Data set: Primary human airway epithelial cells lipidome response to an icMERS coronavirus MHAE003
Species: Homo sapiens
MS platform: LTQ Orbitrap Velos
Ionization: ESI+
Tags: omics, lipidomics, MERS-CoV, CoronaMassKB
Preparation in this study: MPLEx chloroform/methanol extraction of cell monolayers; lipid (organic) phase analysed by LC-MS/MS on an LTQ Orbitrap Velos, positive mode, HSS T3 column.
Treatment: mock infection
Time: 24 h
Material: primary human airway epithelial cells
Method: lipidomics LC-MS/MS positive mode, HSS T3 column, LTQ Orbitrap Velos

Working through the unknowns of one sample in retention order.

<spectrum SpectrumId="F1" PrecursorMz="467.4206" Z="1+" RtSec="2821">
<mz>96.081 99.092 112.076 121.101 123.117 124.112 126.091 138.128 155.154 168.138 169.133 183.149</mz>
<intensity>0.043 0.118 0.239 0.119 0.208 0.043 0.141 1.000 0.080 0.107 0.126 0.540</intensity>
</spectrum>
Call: Ion C28H55N2O3+, likely [M+H]+ of C28H54N2O3; structure open. Likely class: Fatty Acyls. Estimated probability 0.86.
Fragment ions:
- 183.149 = C10H19N2O+
- 169.133 = C9H17N2O+
- 168.138 = C10H18NO+
- 155.154 = C9H19N2+
- 138.128 = C9H16N+
- 126.091 = C7H12NO+
- 124.112 = C8H14N+
- 123.117 = C9H15+
- 121.101 = C9H13+
- 112.076 = C6H10NO+
- 99.092 = C5H11N2+
- 96.081 = C6H10N+

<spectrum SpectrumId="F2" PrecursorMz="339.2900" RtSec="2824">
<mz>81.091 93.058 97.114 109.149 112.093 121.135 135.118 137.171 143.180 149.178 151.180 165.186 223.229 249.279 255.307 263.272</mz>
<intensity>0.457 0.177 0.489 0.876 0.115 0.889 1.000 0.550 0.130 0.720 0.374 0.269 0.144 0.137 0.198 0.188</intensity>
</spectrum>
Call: Composition C21H39O3+; not identified further. This scan alone may not settle the call.

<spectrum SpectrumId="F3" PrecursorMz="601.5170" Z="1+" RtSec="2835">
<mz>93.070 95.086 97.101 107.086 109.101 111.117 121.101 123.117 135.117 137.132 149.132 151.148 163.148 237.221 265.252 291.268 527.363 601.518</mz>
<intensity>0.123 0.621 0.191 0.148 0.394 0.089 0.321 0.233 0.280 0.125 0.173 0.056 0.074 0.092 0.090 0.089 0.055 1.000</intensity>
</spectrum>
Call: Ion C39H69O4+, likely [M+H-H2O]+ of C39H70O5; structure open. Estimated probability 0.83.
Fragment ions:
- 601.518 = C39H69O4+ precursor
- 291.268 = C20H35O+
- 265.252 = C18H33O+
- 237.221 = C16H29O+
- 163.148 = C12H19+
- 151.148 = C11H19+
- 149.132 = C11H17+
- 137.132 = C10H17+
- 135.117 = C10H15+
- 123.117 = C9H15+
- 121.101 = C9H13+
- 111.117 = C8H15+
- 109.101 = C8H13+
- 107.086 = C8H11+
- 97.101 = C7H13+
- 95.086 = C7H11+
- 93.070 = C7H9+

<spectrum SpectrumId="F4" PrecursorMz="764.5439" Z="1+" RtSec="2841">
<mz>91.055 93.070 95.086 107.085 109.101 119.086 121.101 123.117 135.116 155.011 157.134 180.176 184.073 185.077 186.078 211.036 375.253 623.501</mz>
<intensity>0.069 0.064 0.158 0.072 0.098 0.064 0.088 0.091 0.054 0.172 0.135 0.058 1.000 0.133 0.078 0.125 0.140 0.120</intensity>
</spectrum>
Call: Best ion formula, uncertain: C40H79NO10P+. Likely class: Glycerophospholipids. Estimated probability 0.58.
Fragment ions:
- 623.501 = C34H72O7P+
- 375.253 = C23H35O4+
- 211.036 = C6H12O6P+
- 184.073 = C5H15NO4P+
- 180.176 = C12H22N+
- 155.011 = C3H8O5P+
- 135.116 = C10H15+
- 123.117 = C9H15+
- 121.101 = C9H13+
- 119.086 = C9H11+
- 109.101 = C8H13+
- 107.085 = C8H11+
- 95.086 = C7H11+
- 93.070 = C7H9+
- 91.055 = C7H7+

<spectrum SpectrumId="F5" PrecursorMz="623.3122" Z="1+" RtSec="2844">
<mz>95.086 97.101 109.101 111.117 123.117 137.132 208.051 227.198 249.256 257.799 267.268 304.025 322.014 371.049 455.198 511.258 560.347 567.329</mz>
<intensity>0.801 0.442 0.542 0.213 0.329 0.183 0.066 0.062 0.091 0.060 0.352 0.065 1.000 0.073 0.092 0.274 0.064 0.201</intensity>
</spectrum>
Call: Small ions: 137.132 C10H17+, 123.117 C9H15+, 111.117 C8H15+, 109.101 C8H13+, 97.101 C7H13+, 95.086 C7H11+.

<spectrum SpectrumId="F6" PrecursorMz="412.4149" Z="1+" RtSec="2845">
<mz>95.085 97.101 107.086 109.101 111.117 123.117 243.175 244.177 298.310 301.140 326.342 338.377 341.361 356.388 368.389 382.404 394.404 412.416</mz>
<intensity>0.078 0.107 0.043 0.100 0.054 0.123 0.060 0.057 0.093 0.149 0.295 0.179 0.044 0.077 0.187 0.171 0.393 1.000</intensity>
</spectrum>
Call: Best ion formula, uncertain: C26H54NO2+. This scan alone may not settle the call. Estimated probability 0.75.
Fragment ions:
- 412.416 = C26H54NO2+ precursor
- 394.404 = C26H52NO+
- 382.404 = C25H52NO+
- 368.389 = C24H50NO+
- 356.388 = C23H50NO+
- 338.377 = C23H48N+
- 326.342 = C21H44NO+
- 298.310 = C19H40NO+
- 123.117 = C9H15+
- 111.117 = C8H15+
- 109.101 = C8H13+
- 107.086 = C8H11+
- 97.101 = C7H13+
- 95.085 = C7H11+

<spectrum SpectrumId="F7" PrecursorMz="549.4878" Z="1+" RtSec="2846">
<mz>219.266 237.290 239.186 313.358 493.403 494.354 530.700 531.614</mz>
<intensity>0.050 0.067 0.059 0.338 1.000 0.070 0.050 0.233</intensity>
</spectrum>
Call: Composition C35H65O4+; not identified further. This scan alone may not settle the call. Much of the strong signal is not assigned to this ion.

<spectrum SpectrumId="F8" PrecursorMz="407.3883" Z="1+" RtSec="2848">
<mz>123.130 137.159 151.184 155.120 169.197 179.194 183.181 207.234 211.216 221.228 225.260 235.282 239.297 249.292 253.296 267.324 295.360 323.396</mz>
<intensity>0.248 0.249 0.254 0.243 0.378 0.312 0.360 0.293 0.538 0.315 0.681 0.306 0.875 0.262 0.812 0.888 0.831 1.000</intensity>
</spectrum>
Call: Composition C27H51O2+; not identified further. This scan alone may not settle the call. Much of the strong signal is not assigned to this ion.

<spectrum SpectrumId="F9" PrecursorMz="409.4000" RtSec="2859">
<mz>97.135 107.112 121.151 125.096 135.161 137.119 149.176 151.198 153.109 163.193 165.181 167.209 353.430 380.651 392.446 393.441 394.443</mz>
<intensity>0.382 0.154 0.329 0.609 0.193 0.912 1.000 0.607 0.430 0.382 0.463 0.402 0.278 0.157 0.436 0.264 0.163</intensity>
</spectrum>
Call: Composition C27H53O2+; not identified further. This scan alone may not settle the call. Much of the strong signal is not assigned to this ion.

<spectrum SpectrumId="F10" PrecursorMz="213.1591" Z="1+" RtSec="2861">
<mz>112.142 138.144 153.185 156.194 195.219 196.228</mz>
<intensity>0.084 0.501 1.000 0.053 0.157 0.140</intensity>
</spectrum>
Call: Best ion formula, uncertain: C11H21N2O2+. Much of the strong signal is not assigned to this ion.

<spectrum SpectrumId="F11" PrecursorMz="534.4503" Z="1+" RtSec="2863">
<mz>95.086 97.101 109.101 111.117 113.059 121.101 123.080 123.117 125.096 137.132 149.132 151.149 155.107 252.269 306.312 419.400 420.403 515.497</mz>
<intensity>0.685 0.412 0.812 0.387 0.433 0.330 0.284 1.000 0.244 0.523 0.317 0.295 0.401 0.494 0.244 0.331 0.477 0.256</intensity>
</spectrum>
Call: Best ion formula, uncertain: C33H60NO4+. Estimated probability 0.56.
Fragment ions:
- 252.269 = C17H34N+
- 155.107 = C9H15O2+
- 151.149 = C11H19+
- 149.132 = C11H17+
- 137.132 = C10H17+
- 125.096 = C8H13O+
- 123.117 = C9H15+
- 123.080 = C8H11O+
- 121.101 = C9H13+
- 113.059 = C6H9O2+
- 111.117 = C8H15+
- 109.101 = C8H13+
- 97.101 = C7H13+
- 95.086 = C7H11+

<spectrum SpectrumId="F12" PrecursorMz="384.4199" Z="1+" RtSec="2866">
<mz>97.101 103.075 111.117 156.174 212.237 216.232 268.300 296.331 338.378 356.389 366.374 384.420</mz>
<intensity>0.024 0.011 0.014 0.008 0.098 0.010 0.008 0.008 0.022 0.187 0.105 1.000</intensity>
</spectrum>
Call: Best ion formula, uncertain: C25H54NO+. Estimated probability 0.65.
Fragment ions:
- 384.420 = C25H54NO+ precursor
- 356.389 = C23H50NO+
- 338.378 = C23H48N+
- 296.331 = C20H42N+
- 268.300 = C18H38N+
- 216.232 = C13H30NO+
- 212.237 = C14H30N+
- 156.174 = C10H22N+
- 111.117 = C8H15+
- 97.101 = C7H13+

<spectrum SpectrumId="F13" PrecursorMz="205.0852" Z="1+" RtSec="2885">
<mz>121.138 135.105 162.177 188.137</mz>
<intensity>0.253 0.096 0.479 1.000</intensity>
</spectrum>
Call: Best ion formula, uncertain: C12H13O3+. Much of the strong signal is not assigned to this ion.

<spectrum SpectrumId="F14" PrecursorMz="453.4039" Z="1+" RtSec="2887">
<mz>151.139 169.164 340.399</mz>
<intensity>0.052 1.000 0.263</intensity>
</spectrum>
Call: Composition C27H53N2O3+; not identified further. This scan alone may not settle the call. Much of the strong signal is not assigned to this ion.

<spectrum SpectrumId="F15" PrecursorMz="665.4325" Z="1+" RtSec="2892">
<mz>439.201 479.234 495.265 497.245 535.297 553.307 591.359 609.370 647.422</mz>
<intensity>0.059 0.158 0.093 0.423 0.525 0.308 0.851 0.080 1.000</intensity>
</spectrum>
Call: Tentative formulas, best first: C41H62O5P+ (96% of fragment height); C31H61N4O11+ (100% of fragment height). Precursor loses H2O to 647.422.

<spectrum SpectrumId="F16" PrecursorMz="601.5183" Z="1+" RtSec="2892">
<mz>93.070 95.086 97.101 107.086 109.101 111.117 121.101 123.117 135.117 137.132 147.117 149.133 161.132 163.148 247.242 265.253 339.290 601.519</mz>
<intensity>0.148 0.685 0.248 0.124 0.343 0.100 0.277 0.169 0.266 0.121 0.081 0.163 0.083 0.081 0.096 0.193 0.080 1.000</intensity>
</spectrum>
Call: Ion C39H69O4+, likely [M+H-H2O]+ of C39H70O5; structure open. Estimated probability 0.83.
Fragment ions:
- 601.519 = C39H69O4+ precursor
- 339.290 = C21H39O3+
- 265.253 = C18H33O+
- 247.242 = C18H31+
- 163.148 = C12H19+
- 161.132 = C12H17+
- 149.133 = C11H17+
- 147.117 = C11H15+
- 137.132 = C10H17+
- 135.117 = C10H15+
- 123.117 = C9H15+
- 121.101 = C9H13+
- 111.117 = C8H15+
- 109.101 = C8H13+
- 107.086 = C8H11+
- 97.101 = C7H13+
- 95.086 = C7H11+
- 93.070 = C7H9+

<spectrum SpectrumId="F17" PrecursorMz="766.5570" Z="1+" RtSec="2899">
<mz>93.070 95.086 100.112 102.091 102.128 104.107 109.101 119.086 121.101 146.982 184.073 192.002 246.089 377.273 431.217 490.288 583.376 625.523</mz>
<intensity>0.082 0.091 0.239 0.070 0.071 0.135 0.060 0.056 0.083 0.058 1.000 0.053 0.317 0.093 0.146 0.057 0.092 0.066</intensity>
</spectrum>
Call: Best ion formula, uncertain: C40H81NO10P+. Likely class: Glycerophospholipids. Estimated probability 0.59.
Fragment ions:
- 246.089 = C10H17NO4P+
- 184.073 = C5H15NO4P+
- 121.101 = C9H13+
- 119.086 = C9H11+
- 109.101 = C8H13+
- 104.107 = C5H14NO+
- 102.128 = C6H16N+
- 102.091 = C5H12NO+
- 100.112 = C6H14N+
- 95.086 = C7H11+
- 93.070 = C7H9+

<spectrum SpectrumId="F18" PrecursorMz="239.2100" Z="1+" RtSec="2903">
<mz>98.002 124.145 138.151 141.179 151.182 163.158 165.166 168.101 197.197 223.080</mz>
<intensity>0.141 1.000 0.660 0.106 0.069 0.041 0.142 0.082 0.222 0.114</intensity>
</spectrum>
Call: Composition C14H27N2O+; not identified further. This scan alone may not settle the call. Much of the strong signal is not assigned to this ion.

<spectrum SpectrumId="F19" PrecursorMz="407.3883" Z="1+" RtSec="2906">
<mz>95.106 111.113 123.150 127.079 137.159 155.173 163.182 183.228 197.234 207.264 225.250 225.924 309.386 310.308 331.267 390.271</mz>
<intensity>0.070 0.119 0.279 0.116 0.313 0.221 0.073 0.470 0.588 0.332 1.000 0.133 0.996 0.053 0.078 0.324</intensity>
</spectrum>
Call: Composition C27H51O2+; not identified further. This scan alone may not settle the call. Much of the strong signal is not assigned to this ion.

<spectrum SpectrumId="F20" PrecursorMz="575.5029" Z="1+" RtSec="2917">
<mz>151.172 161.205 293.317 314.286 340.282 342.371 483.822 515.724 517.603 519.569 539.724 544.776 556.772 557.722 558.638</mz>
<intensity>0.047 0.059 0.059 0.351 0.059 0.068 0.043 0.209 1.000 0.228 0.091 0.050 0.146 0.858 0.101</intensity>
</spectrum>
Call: Composition C37H67O4+; not identified further. This scan alone may not settle the call.

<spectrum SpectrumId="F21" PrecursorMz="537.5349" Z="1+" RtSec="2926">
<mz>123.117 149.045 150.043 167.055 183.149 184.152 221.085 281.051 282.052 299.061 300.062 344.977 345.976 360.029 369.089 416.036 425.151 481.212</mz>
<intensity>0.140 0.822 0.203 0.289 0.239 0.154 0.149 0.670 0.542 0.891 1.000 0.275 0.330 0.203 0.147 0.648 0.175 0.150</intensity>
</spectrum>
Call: Small ions: 123.117 C9H15+.

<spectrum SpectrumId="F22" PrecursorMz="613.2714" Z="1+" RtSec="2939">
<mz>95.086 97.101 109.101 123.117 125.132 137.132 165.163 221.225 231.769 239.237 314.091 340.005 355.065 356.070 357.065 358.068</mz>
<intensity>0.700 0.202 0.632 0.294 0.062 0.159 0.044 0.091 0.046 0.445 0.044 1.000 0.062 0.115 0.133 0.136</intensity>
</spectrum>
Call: Small ions: 137.132 C10H17+, 125.132 C9H17+, 123.117 C9H15+, 109.101 C8H13+, 97.101 C7H13+, 95.086 C7H11+.

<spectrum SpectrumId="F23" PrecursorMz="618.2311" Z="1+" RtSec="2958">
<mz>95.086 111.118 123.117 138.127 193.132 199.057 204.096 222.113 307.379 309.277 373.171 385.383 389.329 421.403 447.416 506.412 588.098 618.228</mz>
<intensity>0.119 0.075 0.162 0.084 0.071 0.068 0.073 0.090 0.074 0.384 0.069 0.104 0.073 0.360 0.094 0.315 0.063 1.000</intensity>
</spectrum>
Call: Small ions: 138.127 C9H16N+, 123.117 C9H15+, 111.118 C8H15+, 95.086 C7H11+.

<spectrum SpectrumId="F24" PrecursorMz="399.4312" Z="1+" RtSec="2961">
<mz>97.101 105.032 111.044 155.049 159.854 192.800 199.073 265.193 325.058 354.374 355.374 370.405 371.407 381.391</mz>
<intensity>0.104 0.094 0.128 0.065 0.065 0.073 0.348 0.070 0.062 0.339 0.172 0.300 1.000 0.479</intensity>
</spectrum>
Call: Precursor loses C2H7N to 354.374. Small ions: 97.101 C7H13+.

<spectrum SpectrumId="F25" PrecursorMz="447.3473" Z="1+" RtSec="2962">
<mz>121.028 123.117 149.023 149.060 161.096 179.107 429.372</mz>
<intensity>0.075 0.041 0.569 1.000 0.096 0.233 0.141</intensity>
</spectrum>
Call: Best ion formula, uncertain: C28H47O4+. Estimated probability 0.84.
Fragment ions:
- 179.107 = C11H15O2+
- 161.096 = C11H13O+
- 149.060 = C9H9O2+
- 149.023 = C8H5O3+
- 123.117 = C9H15+
- 121.028 = C7H5O2+
